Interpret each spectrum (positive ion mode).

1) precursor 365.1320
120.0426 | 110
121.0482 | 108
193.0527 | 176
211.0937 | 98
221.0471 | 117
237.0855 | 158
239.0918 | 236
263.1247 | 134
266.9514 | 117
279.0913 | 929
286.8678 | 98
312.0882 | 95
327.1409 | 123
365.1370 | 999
No confident match or formula. Retention time: 906 s.

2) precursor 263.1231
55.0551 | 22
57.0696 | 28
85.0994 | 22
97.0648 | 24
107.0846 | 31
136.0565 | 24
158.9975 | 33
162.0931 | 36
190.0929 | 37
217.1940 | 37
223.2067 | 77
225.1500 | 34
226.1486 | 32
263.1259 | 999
Ion formula probably C13H20NaO4+. Retention time: 908 s.

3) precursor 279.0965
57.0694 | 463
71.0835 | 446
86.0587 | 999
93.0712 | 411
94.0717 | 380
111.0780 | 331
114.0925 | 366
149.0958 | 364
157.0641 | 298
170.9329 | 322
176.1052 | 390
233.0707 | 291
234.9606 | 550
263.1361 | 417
Small ions: 57.0694 C4H9+. Retention time: 908 s.

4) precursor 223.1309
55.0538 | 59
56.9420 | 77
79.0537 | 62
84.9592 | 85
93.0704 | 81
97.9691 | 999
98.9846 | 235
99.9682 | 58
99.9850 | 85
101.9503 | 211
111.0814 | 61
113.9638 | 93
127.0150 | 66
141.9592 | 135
Ion formula probably C13H19O3+. Some main peaks are unassigned, so the spectrum may be mixed. Retention time: 909 s.

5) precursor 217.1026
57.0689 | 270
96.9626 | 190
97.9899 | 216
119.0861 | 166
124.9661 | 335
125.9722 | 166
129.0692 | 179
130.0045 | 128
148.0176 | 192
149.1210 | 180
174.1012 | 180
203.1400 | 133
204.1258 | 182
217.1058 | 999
Small ions: 129.0692 C10H9+. Retention time: 913 s.

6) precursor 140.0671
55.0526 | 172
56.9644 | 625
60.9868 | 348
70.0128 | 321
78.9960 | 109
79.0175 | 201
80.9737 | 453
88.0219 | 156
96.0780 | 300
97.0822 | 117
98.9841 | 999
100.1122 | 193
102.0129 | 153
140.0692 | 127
Ion formula probably C5H11NNaO2+. The call may need more than this one scan. Some main peaks are unassigned, so the spectrum may be mixed. Retention time: 916 s.

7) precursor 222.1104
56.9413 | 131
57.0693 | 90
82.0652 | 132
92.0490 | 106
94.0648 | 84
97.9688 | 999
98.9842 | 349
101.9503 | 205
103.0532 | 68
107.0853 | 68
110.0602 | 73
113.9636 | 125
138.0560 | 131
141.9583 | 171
Ion formula probably C12H16NO3+. The call may need more than this one scan. Some main peaks are unassigned, so the spectrum may be mixed. Retention time: 916 s.

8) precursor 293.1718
57.0693 | 640 <C4H9+>
83.0488 | 107 <C5H7O+>
111.0440 | 230 <C6H7O2+ (C11H18O2 lost)>
125.0600 | 114 <C7H9O2+ (C10H16O2 lost)>
153.0553 | 190 <C8H9O3+ (C9H16O lost)>
154.0583 | 138
158.9269 | 96
181.0491 | 577 <C9H9O4+ (C8H16 lost)>
191.1052 | 174
209.1171 | 628 <C12H17O3+ (C5H8O lost)>
210.1207 | 94
219.0998 | 106
237.1130 | 714 <C13H17O4+ (C4H8 lost)>
293.1750 | 999 <C17H25O4+ precursor>
Ion formula probably C17H25O4+. This scan alone may not settle the call. Retention time: 921 s.

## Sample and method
Organism or sample type: Streptomyces sp.
Medium: GYM
Material: culture broth
Strain: CBMAI 2043
Study: Endophytic Streptomyces sp. CBMAI 2043
